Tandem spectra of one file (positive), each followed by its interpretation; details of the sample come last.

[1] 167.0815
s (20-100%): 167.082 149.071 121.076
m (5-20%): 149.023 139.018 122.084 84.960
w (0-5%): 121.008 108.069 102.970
Not annotated. Elutes at 1.5 min.

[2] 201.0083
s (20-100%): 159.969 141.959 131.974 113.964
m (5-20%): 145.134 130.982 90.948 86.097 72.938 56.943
Reads as inorganic or metal-containing ion. Elutes at 1.5 min.

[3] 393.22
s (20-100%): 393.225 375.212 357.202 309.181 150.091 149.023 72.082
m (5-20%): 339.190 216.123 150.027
No confident match or formula. Elutes at 1.5 min.

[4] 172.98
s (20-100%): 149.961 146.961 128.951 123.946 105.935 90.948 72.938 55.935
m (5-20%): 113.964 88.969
Reads as inorganic or metal-containing ion. Elutes at 1.5 min.

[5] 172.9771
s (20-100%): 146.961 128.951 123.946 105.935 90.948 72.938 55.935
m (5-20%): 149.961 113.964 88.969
Reads as inorganic or metal-containing ion. Elutes at 1.6 min.

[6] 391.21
s (20-100%): 149.023
m (5-20%): 391.206 355.186 307.165 230.139 167.034 71.086 57.071
w (0-5%): 373.196 121.029
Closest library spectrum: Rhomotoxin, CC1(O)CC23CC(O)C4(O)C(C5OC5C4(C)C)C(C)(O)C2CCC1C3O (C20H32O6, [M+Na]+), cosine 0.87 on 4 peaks; too weak to name it. Elutes at 1.6 min.

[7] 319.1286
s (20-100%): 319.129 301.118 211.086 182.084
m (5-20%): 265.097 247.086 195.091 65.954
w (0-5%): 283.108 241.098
Unassigned. Elutes at 1.6 min.

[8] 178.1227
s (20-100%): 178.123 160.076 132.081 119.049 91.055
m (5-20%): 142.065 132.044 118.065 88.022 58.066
Not annotated. Elutes at 1.6 min.

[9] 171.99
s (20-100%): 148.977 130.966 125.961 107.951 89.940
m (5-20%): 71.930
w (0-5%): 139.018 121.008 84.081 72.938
Reads as inorganic or metal-containing ion. Elutes at 1.6 min.

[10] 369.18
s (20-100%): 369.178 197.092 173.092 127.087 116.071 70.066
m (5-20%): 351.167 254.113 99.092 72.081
Unassigned. Elutes at 1.7 min.

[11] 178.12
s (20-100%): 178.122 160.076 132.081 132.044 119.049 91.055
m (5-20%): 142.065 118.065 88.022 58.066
Not annotated. Elutes at 1.7 min.

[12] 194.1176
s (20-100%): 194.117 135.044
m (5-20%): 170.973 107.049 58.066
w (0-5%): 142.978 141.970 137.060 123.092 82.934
No annotation. Elutes at 1.7 min.

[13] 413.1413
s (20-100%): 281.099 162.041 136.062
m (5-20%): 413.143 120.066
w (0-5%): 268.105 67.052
No annotation. Elutes at 1.7 min.

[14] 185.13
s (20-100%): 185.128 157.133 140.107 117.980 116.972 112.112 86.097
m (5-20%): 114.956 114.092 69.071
Not annotated. Elutes at 1.7 min.

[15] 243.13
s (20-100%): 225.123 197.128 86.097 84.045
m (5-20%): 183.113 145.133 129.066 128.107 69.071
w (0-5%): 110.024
No annotation. Elutes at 1.7 min.

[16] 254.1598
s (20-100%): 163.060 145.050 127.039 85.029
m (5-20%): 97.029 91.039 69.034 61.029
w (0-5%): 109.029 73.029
Unknown. Elutes at 1.7 min.

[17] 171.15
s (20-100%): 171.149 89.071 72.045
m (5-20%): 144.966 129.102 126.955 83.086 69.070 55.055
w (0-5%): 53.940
Not annotated. Elutes at 1.8 min.

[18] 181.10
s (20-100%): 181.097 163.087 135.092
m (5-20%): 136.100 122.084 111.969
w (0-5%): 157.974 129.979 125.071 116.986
No confident match or formula. Elutes at 1.8 min.

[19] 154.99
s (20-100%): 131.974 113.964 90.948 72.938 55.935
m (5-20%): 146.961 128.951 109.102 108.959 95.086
Reads as inorganic or metal-containing ion. Elutes at 1.8 min.

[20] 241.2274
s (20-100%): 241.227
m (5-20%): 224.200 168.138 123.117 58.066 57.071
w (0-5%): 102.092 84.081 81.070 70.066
No confident match or formula. Elutes at 1.8 min.

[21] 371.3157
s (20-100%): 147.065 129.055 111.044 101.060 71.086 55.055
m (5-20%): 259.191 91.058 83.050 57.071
No confident match or formula. Elutes at 1.9 min.

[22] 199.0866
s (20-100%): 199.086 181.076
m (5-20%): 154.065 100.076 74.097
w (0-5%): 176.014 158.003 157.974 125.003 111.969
Unassigned. Elutes at 1.9 min.

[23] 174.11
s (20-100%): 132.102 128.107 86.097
No annotation. Elutes at 1.9 min.

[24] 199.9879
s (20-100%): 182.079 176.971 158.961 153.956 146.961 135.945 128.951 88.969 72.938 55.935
Reads as inorganic or metal-containing ion. Elutes at 1.9 min.

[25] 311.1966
s (20-100%): 145.134 86.097
m (5-20%): 167.070 128.107
w (0-5%): 72.045 70.066 69.071
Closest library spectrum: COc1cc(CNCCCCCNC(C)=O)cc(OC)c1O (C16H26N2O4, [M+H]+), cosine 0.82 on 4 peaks; too weak to name it. Elutes at 1.9 min.

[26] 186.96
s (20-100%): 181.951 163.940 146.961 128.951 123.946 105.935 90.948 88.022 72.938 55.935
Reads as inorganic or metal-containing ion. Elutes at 2.0 min.

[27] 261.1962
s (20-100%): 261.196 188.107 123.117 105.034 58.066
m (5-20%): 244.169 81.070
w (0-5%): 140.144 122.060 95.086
Unknown. Elutes at 2.0 min.

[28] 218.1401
s (20-100%): 218.140 150.077
m (5-20%): 162.077 69.071
w (0-5%): 133.051
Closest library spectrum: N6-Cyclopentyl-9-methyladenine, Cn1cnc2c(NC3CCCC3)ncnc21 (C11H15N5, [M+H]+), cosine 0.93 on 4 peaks; too weak to name it. Elutes at 2.0 min.

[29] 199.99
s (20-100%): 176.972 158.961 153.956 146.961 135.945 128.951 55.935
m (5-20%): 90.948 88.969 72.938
Reads as inorganic or metal-containing ion. Elutes at 2.0 min.

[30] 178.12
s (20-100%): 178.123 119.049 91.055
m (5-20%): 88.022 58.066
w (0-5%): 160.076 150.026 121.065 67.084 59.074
Not annotated. Elutes at 2.0 min.

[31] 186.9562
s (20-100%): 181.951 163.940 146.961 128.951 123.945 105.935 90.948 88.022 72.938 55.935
Reads as inorganic or metal-containing ion. Elutes at 2.0 min.

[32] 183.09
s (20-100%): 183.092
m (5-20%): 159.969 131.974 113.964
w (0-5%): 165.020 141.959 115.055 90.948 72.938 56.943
Unassigned. Elutes at 2.0 min.

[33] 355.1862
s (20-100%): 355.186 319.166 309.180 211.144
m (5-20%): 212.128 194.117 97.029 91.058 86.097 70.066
No annotation. Elutes at 2.0 min.

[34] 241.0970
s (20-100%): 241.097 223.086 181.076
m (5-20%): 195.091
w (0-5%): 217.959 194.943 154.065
No annotation. Elutes at 2.0 min.

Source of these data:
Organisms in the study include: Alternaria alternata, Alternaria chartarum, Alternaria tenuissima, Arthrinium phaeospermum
Acquired on: Q Exactive Plus
Preparation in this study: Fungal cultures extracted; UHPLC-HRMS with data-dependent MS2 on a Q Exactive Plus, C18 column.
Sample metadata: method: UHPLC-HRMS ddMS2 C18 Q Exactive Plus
Dataset: environmental fungi dataset 01
Keywords: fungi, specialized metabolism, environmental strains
